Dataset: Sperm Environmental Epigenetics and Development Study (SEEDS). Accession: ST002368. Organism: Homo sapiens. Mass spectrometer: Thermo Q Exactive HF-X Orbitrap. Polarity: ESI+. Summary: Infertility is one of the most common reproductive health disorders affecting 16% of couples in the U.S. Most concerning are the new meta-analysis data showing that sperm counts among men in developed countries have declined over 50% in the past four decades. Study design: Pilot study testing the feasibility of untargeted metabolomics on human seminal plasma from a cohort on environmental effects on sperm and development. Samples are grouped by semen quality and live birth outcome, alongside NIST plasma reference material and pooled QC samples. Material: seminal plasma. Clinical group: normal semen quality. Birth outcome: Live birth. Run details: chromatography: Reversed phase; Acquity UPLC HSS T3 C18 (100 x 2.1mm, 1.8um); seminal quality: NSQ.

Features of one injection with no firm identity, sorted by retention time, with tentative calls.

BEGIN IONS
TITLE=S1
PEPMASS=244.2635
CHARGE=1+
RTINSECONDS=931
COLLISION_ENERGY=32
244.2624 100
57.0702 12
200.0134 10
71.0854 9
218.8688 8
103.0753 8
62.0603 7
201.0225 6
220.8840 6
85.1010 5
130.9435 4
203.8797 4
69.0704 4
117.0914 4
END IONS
Main product ions: 85.1010 C6H13+, 71.0854 C5H11+, 62.0603 C2H8NO+, 57.0702 C4H9+. Ion C15H34NO+, likely [M+H]+ of C15H33NO; structure open.

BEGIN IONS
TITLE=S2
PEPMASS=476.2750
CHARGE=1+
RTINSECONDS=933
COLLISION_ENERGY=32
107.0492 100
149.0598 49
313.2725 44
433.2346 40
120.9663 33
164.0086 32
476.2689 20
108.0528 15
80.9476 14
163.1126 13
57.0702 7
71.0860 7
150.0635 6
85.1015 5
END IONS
Peaks explained: 164.0086 C2H8NNaO4P+, 149.0598 C9H9O2+, 107.0492 C7H7O+. Probably LPE 16:0, C21H44NO7P, as [M+Na]+.

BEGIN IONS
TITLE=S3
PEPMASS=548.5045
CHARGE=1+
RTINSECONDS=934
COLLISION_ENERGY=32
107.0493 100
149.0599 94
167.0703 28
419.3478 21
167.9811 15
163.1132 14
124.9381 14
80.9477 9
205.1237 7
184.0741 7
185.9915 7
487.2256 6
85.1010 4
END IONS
Main product ions: 149.0599 C9H9O2+, 107.0493 C7H7O+. Likely Irganox 1076, CCCCCCCCCCCCCCCCCCOC(=O)CCc1cc(C(C)(C)C)c(O)c(C(C)(C)C)c1 or a close isomer (C35H62O3, [M+NH4]+). Likely class: Fatty Acyls.
Ranked candidates for C35H62O3 [M+NH4]+: Irganox 1076, CCCCCCCCCCCCCCCCCCOC(=O)CCc1cc(C(C)(C)C)c(O)c(C(C)(C)C)c1, p=0.81 | not listed, p=0.19

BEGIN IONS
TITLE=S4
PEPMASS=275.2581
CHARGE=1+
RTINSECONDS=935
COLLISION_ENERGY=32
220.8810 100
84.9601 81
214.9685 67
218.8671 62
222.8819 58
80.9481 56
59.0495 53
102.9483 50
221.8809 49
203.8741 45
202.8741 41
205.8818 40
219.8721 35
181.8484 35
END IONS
Tentative composition C16H35O3+. A better scan would help confirm this. The spectrum may be mixed.

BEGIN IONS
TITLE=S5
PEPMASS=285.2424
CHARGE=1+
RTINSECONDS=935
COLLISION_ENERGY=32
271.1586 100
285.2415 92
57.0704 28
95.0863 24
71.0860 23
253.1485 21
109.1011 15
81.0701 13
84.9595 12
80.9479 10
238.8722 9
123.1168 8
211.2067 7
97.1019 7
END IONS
The ion is C17H33O3+.

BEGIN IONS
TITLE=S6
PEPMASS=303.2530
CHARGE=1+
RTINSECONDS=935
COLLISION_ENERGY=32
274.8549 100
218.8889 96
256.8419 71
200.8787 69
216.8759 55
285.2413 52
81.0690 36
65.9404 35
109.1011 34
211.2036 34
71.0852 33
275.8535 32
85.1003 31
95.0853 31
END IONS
The ion is C17H35O4+. Another ion of the same compound would help confirm this. Some main peaks are unassigned, so the spectrum may be mixed. The spectrum may be mixed.

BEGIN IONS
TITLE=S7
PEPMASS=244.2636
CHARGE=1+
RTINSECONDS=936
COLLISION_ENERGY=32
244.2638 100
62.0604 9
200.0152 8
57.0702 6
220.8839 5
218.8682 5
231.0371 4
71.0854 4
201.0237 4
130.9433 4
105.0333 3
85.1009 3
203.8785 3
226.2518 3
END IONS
Assigned ions: 71.0854 C5H11+, 62.0604 C2H8NO+, 57.0702 C4H9+. Ion C15H34NO+, likely [M+H]+ of C15H33NO; structure open.

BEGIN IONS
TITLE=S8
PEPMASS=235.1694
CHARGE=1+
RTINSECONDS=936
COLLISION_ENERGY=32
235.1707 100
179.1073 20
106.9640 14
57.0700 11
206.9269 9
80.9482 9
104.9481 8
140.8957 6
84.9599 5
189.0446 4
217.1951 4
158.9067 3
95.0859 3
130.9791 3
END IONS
Mass differences fit C4H8 to 179.1073. Fragment formulas: 179.1073 C11H15O2+, 57.0700 C4H9+. The ion is C15H23O2+. The spectrum may be mixed.

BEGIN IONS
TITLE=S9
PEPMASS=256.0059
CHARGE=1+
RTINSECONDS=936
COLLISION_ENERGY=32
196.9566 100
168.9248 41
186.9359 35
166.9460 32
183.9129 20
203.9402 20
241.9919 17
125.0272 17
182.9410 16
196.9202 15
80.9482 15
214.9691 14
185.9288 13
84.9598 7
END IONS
Likely inorganic or metal-containing ion.

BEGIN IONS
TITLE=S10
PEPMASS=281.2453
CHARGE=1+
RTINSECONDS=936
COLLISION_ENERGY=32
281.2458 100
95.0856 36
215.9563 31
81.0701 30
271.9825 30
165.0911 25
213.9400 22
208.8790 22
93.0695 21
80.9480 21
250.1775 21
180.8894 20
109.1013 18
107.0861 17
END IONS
Low-mass fragments fit 93.0695 C7H9+, 81.0701 C6H9+. The spectrum may be mixed.

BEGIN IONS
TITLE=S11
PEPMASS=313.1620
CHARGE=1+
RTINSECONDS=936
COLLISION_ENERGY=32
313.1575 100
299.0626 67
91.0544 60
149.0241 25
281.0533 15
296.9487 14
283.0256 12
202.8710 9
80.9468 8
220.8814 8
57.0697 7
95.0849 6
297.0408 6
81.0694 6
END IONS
Low-mass fragments fit 91.0544 C7H7+, 81.0694 C6H9+, 57.0697 C4H9+. Often a marker: 91.0544 (benzyl or tropylium); isomers are possible. The spectrum may be mixed.

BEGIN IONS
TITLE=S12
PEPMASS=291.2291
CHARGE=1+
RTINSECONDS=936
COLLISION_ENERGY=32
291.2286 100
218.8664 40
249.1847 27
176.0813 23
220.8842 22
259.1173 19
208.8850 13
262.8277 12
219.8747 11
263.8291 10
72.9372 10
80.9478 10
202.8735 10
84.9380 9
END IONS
Tentative composition C17H32NaO2+. Another ion of the same compound would help confirm this. The spectrum may be mixed.

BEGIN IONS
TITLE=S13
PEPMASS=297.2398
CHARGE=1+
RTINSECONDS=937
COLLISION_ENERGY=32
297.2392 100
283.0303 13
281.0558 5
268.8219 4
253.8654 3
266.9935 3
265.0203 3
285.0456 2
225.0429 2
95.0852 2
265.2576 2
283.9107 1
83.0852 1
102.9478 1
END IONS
Likely siloxane background ion. A better scan would help confirm this.

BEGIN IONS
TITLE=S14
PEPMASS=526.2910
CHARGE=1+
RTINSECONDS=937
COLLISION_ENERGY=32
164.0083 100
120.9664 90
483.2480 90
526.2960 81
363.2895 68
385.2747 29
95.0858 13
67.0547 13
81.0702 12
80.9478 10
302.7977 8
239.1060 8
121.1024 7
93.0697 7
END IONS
Low-mass fragments fit 95.0858 C7H11+, 81.0702 C6H9+, 67.0547 C5H7+.

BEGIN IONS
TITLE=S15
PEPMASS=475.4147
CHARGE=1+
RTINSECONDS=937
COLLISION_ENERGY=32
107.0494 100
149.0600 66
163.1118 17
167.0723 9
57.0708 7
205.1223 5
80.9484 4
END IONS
Peaks explained: 163.1118 C11H15O+, 149.0600 C9H9O2+, 107.0494 C7H7O+. Likely octadecyl 3-(3-tert-butyl-4-hydroxyphenyl)propanoate, CCCCCCCCCCCCCCCCCCOC(=O)CCc1ccc(O)c(C(C)(C)C)c1 or a close isomer (C31H54O3, [M+H]+). Likely class: Fatty Acyls.
Ranked candidates for C31H54O3 [M+H]+: octadecyl 3-(3-tert-butyl-4-hydroxyphenyl)propanoate, CCCCCCCCCCCCCCCCCCOC(=O)CCc1ccc(O)c(C(C)(C)C)c1, p=0.71 | tetradecyl 3-(3,5-ditert-butyl-4-hydroxyphenyl)propanoate, CCCCCCCCCCCCCCOC(=O)CCc1cc(C(C)(C)C)c(O)c(C(C)(C)C)c1, p=0.04 | not listed, p=0.25

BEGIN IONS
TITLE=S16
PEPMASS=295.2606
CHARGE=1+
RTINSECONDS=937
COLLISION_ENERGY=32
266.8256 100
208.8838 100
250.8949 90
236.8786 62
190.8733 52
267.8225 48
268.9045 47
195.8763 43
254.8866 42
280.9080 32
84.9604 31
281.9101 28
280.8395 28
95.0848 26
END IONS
Likely inorganic or metal-containing ion. The spectrum may be mixed.

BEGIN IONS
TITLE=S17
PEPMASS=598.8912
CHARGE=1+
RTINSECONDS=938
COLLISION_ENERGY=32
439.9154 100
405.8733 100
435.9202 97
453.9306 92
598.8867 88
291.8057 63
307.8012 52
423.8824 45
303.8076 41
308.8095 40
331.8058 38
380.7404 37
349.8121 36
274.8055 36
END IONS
Likely inorganic or metal-containing ion.

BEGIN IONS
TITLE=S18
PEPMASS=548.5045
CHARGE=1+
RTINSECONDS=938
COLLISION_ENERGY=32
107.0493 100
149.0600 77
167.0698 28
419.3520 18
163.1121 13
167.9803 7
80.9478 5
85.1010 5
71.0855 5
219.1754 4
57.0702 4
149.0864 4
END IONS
Fragments: 419.3520 C27H47O3+, 167.0698 C9H11O3+, 163.1121 C11H15O+, 149.0600 C9H9O2+, 107.0493 C7H7O+, 85.1010 C6H13+. Likely Irganox 1076, CCCCCCCCCCCCCCCCCCOC(=O)CCc1cc(C(C)(C)C)c(O)c(C(C)(C)C)c1 or a close isomer (C35H62O3, [M+NH4]+). Likely class: Fatty Acyls.
Ranked candidates for C35H62O3 [M+NH4]+: Irganox 1076, CCCCCCCCCCCCCCCCCCOC(=O)CCc1cc(C(C)(C)C)c(O)c(C(C)(C)C)c1, p=0.82 | not listed, p=0.18

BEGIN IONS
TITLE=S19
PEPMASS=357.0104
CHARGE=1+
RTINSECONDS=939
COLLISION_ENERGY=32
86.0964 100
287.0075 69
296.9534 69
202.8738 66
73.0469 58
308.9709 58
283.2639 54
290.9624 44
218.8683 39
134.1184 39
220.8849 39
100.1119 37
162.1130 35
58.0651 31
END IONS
Likely inorganic or metal-containing ion. A better scan would help confirm this.

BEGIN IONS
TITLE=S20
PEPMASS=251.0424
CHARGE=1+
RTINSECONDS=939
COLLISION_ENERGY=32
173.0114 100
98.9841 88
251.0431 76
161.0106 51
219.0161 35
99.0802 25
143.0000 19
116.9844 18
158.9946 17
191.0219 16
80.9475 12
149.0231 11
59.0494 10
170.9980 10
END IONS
Likely metal adduct ion. The spectrum may be mixed.

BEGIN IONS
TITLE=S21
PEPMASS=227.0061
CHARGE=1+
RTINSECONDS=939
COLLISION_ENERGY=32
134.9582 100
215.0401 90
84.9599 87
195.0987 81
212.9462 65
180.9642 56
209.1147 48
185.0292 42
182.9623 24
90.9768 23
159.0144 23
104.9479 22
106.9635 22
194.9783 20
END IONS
Mass differences fit C2H6O to 180.9642. The spectrum may be mixed.

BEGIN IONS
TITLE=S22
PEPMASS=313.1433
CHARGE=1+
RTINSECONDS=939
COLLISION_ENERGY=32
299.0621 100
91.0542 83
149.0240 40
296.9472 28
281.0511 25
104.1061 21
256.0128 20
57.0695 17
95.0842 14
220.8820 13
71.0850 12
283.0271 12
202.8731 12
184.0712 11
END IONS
Low-mass fragments fit 91.0542 C7H7+, 71.0850 C5H11+, 57.0695 C4H9+. Often a marker: 91.0542 (benzyl or tropylium); isomers are possible. The spectrum may be mixed.

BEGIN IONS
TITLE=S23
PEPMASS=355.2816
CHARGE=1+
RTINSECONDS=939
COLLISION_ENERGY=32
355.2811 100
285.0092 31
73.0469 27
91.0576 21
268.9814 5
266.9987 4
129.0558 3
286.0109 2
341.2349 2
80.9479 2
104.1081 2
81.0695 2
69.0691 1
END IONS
Likely siloxane background ion. The spectrum may be mixed.

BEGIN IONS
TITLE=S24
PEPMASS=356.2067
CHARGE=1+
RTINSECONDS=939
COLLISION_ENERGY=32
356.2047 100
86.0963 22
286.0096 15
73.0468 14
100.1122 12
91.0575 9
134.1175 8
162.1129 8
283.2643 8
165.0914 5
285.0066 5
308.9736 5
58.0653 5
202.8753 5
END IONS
Low-mass fragments fit 134.1175 C6H16NO2+, 100.1122 C6H14N+, 86.0963 C5H12N+. Often a marker: 86.0963 (leucine or isoleucine immonium); isomers are possible.

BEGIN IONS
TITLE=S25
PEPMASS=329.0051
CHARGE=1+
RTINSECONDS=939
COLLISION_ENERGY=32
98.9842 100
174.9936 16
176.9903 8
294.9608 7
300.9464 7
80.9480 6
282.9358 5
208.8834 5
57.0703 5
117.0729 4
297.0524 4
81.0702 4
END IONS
Likely inorganic or metal-containing ion. The spectrum may be mixed.

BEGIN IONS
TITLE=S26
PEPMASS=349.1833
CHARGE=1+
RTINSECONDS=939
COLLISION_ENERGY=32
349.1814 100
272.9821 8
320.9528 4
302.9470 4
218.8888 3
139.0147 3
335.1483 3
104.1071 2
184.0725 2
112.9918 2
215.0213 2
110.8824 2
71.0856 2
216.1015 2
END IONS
Low-mass fragments fit 104.1071 C5H14NO+, 71.0856 C5H11+. Often a marker: 104.1071 (choline); isomers are possible. The spectrum may be mixed.

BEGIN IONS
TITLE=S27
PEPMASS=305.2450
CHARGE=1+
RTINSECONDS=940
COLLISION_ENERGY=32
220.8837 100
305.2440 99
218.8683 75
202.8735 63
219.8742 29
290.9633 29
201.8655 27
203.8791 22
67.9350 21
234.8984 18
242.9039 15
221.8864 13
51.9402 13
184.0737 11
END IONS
The ion is C18H34NaO2+. Another ion of the same compound would help confirm this. Some main peaks are unassigned, so the spectrum may be mixed. The spectrum may be mixed.

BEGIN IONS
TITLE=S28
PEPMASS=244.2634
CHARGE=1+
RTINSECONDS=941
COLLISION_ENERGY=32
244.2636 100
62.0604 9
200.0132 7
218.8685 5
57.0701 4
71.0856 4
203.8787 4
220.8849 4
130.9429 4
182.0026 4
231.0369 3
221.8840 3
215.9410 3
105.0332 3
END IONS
Low-mass fragments fit 71.0856 C5H11+, 62.0604 C2H8NO+, 57.0701 C4H9+.

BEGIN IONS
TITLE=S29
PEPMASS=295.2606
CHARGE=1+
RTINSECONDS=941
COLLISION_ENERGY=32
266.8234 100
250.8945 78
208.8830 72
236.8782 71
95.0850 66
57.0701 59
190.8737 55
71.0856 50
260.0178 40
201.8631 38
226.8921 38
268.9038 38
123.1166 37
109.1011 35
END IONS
Likely inorganic or metal-containing ion. A better scan would help confirm this. The spectrum may be mixed.
